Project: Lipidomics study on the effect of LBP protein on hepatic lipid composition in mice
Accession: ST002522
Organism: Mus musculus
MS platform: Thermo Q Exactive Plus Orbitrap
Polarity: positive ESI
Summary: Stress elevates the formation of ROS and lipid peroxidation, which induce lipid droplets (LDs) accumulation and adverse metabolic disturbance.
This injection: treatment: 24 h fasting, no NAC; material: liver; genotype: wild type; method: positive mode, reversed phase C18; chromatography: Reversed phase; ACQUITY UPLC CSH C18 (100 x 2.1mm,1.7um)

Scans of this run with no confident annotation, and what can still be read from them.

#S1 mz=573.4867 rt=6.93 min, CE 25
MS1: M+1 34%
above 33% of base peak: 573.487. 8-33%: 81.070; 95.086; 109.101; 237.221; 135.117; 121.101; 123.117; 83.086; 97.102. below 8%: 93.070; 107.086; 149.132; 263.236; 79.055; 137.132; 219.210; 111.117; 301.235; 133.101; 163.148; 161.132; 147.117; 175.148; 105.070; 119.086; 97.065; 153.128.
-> Tentative composition C37H65O4+. This spectrum alone may not be enough to confirm it.
Peak formulas, by exact mass: 79.055 C6H7+; 81.070 C6H9+; 83.086 C6H11+; 93.070 C7H9+; 95.086 C7H11+; 97.065 C6H9O+; 97.102 C7H13+; 105.070 C8H9+; 107.086 C8H11+; 109.101 C8H13+; 111.117 C8H15+; 119.086 C9H11+; 121.101 C9H13+; 123.117 C9H15+; 133.101 C10H13+; 135.117 C10H15+; 137.132 C10H17+; 147.117 C11H15+; 149.132 C11H17+; 153.128 C10H17O+; 161.132 C12H17+; 163.148 C12H19+; 175.148 C13H19+; 263.236 C18H31O+; 573.487 precursor

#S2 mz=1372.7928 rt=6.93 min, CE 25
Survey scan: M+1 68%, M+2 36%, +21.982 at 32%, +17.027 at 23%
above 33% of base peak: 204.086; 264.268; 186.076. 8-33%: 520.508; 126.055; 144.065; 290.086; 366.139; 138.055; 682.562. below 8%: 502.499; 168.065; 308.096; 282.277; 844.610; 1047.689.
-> Tentatively CCCCCCCCCCCCCC=CC(O)C(COC1OC(CO)C(OC2OC(CO)C(OC3OC(CO)C(O)C(O)C3NC(C)=O)C(OC3(C(=O)O)CC(O)C(NC(=O)CO)C(C(O)C(O)CO)O3)C2O)C(O)C1O)NC(=O)CCCCCCCCCCCCCCC or a related isomer (C65H117N3O27, [M+H]+).
Peak formulas, by exact mass: 126.055 C6H8NO2+; 138.055 C7H8NO2+; 144.065 C6H10NO3+; 168.065 C8H10NO3+; 186.076 C8H12NO4+; 204.086 C8H14NO5+; 264.268 C18H34N+; 366.139 C14H24NO10+; 502.499 C34H64NO+
Structure candidates for C65H117N3O27 [M+H]+, most likely first: CCCCCCCCCCCCCC=CC(O)C(COC1OC(CO)C(OC2OC(CO)C(OC3OC(CO)C(O)C(O)C3NC(C)=O)C(OC3(C(=O)O)CC(O)C(NC(=O)CO)C(C(O)C(O)CO)O3)C2O)C(O)C1O)NC(=O)CCCCCCCCCCCCCCC, p=0.38; not listed, p=0.62

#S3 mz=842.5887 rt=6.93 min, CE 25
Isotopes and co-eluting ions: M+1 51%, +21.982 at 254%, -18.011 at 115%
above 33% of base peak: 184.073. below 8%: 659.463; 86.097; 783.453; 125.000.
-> A weak lead: PC 38:4;O2, C46H84NO10P, [M+H]+.
Peak formulas, by exact mass: 86.097 C5H12N+; 184.073 C5H15NO4P+; 659.463 C36H68O8P+ (loss of C10H17NO2)

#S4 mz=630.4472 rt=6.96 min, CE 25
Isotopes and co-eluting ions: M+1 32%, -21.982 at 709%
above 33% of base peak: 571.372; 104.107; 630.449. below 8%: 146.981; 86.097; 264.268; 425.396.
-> Likely the lipid LPC 24:0 (C32H66NO7P, [M+Na]+).
Peak formulas, by exact mass: 86.097 C5H12N+; 104.107 C5H14NO+; 146.981 C2H5NaO4P+; 264.268 C18H34N+; 571.372 C29H57NaO7P+ (loss of C3H9N); 630.449 precursor

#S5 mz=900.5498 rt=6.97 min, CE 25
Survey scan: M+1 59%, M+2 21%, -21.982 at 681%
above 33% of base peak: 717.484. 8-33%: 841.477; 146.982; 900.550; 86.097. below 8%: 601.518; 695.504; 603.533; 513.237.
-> Likely the lipid PC 44:12 (C52H80NO8P, [M+Na]+).
Peak formulas, by exact mass: 86.097 C5H12N+; 146.982 C2H5NaO4P+; 603.533 C37H72NaO4+; 841.477 C49H71NaO8P+ (loss of C3H9N); 900.550 precursor

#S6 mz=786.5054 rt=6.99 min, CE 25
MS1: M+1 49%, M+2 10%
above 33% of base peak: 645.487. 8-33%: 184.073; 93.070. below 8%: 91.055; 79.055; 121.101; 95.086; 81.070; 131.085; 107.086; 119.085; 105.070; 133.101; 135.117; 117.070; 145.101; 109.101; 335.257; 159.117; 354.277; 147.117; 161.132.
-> The ion is C45H73NO8P+.

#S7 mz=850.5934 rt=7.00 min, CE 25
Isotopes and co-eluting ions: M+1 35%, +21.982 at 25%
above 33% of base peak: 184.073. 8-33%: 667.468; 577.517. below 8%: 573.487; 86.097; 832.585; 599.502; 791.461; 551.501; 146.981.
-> C48H85NO9P+; most likely C48H84NO9P as [M+H]+. No structure assigned. Likely class: Glycerophospholipids.
Peak formulas, by exact mass: 86.097 C5H12N+; 184.073 C5H15NO4P+; 573.487 C37H65O4+; 599.502 C39H67O4+; 832.585 C48H83NO8P+ (loss of H2O)

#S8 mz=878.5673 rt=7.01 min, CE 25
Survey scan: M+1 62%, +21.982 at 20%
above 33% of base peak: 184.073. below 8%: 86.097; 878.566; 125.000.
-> Likely the lipid PC 44:12 (C52H80NO8P, [M+H]+).
Peak formulas, by exact mass: 86.097 C5H12N+; 184.073 C5H15NO4P+; 878.566 precursor

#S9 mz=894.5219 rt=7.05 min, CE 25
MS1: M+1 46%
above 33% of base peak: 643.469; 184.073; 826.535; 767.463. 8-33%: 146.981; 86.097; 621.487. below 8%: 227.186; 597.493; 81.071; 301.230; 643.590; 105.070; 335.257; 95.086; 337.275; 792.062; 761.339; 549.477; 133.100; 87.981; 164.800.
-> Fragments with one fitting formula: 86.097 C5H12N+, 81.071 C6H9+.

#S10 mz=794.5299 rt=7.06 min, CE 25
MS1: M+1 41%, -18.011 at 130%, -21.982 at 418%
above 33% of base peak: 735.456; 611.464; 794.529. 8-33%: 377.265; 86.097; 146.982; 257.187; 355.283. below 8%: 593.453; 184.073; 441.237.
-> C42H78NNaO9P+; most likely C42H78NO9P as [M+Na]+. No structure assigned.
Peak formulas, by exact mass: 86.097 C5H12N+; 146.982 C2H5NaO4P+; 257.187 C16H26NaO+; 377.265 C21H38NaO4+; 735.456 C39H69NaO9P+ (loss of C3H9N); 794.529 precursor

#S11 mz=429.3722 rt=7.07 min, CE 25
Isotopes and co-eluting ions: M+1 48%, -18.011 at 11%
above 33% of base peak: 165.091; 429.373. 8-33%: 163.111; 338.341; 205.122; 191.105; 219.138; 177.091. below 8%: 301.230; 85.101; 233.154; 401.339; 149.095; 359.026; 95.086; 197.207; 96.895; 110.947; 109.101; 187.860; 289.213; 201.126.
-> The ion is C29H49O2+. This scan alone may not settle the call.
Peak formulas, by exact mass: 85.101 C6H13+; 95.086 C7H11+; 149.095 C10H13O+; 165.091 C10H13O2+; 177.091 C11H13O2+; 219.138 C14H19O2+; 233.154 C15H21O2+ (loss of C14H28); 429.373 precursor
Structure candidates for C29H48O2 [M+H]+, most likely first: Cc1c(C)c2c(c(C)c1O)CCC(C)(C=CCC(C)CCCC(C)CCCC(C)C)O2, p=0.23; not listed, p=0.77

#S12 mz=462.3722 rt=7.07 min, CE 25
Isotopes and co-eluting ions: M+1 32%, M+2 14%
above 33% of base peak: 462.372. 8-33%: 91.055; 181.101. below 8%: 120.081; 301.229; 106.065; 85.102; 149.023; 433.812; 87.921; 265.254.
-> A weak lead: FA 18:1 amide of dibenzylamine, C32H47NO, [M+H]+.
Peak formulas, by exact mass: 85.102 C6H13+; 91.055 C7H7+; 106.065 C7H8N+; 120.081 C8H10N+; 181.101 C14H13+; 462.372 precursor

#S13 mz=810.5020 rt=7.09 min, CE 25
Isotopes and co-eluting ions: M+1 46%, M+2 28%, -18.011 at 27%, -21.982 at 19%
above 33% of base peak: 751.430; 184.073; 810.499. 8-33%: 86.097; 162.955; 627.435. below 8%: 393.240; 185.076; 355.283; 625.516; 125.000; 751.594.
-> Precursor loses C3H9N to 751.430. Fragments with one fitting formula: 86.097 C5H12N+.

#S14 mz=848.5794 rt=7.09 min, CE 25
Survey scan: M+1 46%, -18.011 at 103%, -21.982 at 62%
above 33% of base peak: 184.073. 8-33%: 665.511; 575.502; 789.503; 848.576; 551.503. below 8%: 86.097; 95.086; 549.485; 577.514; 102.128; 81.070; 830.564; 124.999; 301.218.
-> A weak lead: PC 40:7;O, C48H82NO9P, [M+H]+. This spectrum alone may not be enough to confirm it.
Peak formulas, by exact mass: 86.097 C5H12N+; 184.073 C5H15NO4P+; 551.503 C35H67O4+; 575.502 C37H67O4+; 665.511 C36H74O8P+ (loss of C12H9NO); 848.576 precursor

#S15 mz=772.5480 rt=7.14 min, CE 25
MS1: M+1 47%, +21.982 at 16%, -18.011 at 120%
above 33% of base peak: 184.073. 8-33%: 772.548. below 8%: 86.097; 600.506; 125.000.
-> Likely the lipid PC 34:3;O (C42H78NO9P, [M+H]+).
Peak formulas, by exact mass: 184.073 C5H15NO4P+; 772.548 precursor

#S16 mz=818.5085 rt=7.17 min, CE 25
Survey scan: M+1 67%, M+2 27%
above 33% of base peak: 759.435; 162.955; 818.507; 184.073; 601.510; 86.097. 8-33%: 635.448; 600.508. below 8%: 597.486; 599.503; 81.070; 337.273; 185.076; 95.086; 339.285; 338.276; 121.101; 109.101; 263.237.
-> Likely the lipid PC 36:5 (C44H78NO8P, [M+K]+). This ion alone may not settle the call.
Peak formulas, by exact mass: 81.070 C6H9+; 86.097 C5H12N+; 95.086 C7H11+; 162.955 C2H5KO4P+; 599.503 C39H67O4+; 635.448 C42H62KNO+•; 759.435 C41H69KO8P+ (loss of C3H9N); 818.507 precursor

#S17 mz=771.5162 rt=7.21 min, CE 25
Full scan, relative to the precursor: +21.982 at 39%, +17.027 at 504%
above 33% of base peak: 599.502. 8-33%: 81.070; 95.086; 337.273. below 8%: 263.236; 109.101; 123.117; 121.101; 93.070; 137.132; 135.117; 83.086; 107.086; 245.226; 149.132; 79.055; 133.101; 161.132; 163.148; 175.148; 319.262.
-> Tentative composition C42H76O10P+.
Peak formulas, by exact mass: 81.070 C6H9+; 95.086 C7H11+; 109.101 C8H13+; 123.117 C9H15+; 263.236 C18H31O+; 599.502 C39H67O4+ (loss of C3H9O6P)

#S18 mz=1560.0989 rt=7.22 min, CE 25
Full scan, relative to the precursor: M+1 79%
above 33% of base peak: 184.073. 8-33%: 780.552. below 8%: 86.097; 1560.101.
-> Lipid PC 36:5 (C44H78NO8P, [2M+H]+); chains and positions are not fixed. This ion alone may not settle the call.
Peak formulas, by exact mass: 86.097 C5H12N+; 184.073 C5H15NO4P+; 1560.101 precursor

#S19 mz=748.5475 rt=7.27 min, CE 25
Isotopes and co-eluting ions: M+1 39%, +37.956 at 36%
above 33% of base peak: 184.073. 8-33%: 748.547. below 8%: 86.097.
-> Likely the lipid PC 32:1;O (C40H78NO9P, [M+H]+).
Peak formulas, by exact mass: 184.073 C5H15NO4P+; 748.547 precursor
